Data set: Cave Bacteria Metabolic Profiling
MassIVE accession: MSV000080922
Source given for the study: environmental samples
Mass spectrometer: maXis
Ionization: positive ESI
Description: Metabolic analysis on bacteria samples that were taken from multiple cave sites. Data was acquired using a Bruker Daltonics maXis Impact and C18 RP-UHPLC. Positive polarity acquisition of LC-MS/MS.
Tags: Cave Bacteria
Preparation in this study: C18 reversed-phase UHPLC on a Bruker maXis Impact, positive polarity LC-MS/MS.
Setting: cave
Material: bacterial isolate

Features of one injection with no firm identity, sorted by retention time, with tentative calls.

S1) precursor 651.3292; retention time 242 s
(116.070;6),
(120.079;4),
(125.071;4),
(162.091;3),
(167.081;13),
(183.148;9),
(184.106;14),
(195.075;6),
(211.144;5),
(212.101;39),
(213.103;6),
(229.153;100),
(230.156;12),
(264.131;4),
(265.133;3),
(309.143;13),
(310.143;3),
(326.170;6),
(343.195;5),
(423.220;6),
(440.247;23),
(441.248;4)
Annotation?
Tentative composition C30H47N6O10+. A better scan would help confirm this. Confidence 0.64.

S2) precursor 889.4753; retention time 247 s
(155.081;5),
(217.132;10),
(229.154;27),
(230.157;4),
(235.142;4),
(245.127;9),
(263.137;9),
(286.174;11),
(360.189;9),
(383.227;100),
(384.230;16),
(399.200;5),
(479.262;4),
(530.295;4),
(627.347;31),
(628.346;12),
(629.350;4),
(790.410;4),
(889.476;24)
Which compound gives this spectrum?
[M+H]+ of C46H64N8O10; a weak lead is CCC(C)C(NC(=O)C1CCCN1C(=O)CNC(=O)C1CCCN1C(=O)C(Cc1ccccc1)NC(=O)C1CCCN1C(=O)C(Cc1ccc(O)cc1)NC(=O)C(N)C(C)C)C(=O)O or something close to it. Confidence 0.51.
Possible structures for C46H64N8O10 [M+H]+ (probability): CCC(C)C(NC(=O)C1CCCN1C(=O)CNC(=O)C1CCCN1C(=O)C(Cc1ccccc1)NC(=O)C1CCCN1C(=O)C(Cc1ccc(O)cc1)NC(=O)C(N)C(C)C)C(=O)O (0.38); none of these (0.62)

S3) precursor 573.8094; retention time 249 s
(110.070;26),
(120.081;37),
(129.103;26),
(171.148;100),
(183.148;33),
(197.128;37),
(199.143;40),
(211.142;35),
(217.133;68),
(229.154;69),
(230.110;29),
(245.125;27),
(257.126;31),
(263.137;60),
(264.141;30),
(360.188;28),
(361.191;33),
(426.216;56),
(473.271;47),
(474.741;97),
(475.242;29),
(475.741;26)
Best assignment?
Formula: undetermined. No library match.
